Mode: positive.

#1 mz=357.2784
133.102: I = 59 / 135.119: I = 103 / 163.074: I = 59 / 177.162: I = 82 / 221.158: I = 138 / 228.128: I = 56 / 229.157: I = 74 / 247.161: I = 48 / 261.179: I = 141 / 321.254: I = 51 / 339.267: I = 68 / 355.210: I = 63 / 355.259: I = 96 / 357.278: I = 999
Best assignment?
Best ion formula, uncertain: C24H37O2+. Eluted at 254 s.

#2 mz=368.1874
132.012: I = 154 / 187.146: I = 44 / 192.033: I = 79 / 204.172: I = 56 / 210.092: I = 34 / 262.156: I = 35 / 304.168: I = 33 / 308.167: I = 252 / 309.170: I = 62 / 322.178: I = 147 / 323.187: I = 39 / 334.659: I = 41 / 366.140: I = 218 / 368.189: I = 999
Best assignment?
No formula scored well. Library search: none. Eluted at 252 s.

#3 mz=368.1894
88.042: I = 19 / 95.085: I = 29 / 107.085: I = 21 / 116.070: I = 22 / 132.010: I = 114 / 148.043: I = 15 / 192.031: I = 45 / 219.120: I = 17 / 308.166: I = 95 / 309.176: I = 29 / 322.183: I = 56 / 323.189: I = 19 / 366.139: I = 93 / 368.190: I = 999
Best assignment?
Losses from the precursor: CH2O2 to 322.183, C2H4O2 to 308.166. By mass alone: 116.070 C5H10NO2+, 107.085 C8H11+, 95.085 C7H11+. No formula scored well. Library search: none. Eluted at 255 s.

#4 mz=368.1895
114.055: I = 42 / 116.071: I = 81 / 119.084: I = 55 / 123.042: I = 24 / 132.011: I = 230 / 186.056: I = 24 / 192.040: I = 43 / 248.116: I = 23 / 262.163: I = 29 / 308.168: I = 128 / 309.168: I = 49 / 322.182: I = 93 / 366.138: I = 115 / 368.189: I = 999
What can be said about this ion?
Best ion formula, uncertain: C19H30NO4S+. This spectrum alone may not be enough to confirm it. Estimated probability 0.56. Eluted at 254 s.
Peak formulas, by exact mass: 368.189 = C19H30NO4S+ precursor; 322.182 = C18H28NO2S+; 308.168 = C17H26NO2S+; 262.163 = C16H24NS+; 132.011 = C4H6NO2S+; 116.071 = C5H10NO2+; 114.055 = C5H8NO2+

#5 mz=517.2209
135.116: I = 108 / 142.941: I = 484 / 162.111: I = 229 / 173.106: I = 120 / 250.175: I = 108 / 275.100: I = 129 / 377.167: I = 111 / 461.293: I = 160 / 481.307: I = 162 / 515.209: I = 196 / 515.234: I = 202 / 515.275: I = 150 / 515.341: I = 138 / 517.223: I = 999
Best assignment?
By mass alone: 173.106 C11H13N2+, 135.116 C10H15+. No formula scored well. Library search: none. Eluted at 254 s.

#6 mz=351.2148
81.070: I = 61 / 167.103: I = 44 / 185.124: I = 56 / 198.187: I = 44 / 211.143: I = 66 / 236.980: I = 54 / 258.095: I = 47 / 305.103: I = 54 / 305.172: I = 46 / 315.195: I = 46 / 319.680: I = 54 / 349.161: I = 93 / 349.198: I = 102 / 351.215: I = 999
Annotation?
Best ion formula, uncertain: C20H31O5+. This scan alone may not settle the call. Eluted at 255 s.

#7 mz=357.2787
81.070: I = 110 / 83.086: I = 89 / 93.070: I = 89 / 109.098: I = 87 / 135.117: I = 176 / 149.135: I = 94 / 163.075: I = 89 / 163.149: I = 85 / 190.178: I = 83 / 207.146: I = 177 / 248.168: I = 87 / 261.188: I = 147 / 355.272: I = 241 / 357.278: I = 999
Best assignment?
Best ion formula, uncertain: C24H37O2+. Eluted at 253 s.

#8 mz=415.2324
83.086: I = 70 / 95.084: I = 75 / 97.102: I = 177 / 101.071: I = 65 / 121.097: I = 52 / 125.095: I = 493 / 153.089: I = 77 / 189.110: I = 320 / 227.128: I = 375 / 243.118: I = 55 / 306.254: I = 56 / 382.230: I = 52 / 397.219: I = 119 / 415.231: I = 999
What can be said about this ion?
The ion is C21H35O8+. This scan alone may not settle the call. Eluted at 252 s.

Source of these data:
Species: Homo sapiens
Instrument: maXis
Study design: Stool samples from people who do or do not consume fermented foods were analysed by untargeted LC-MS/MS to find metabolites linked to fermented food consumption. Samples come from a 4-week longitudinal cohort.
Sample metadata: material: feces
Data set: Danone fermentation study
Tags: fecal, fermentation, fermented foods
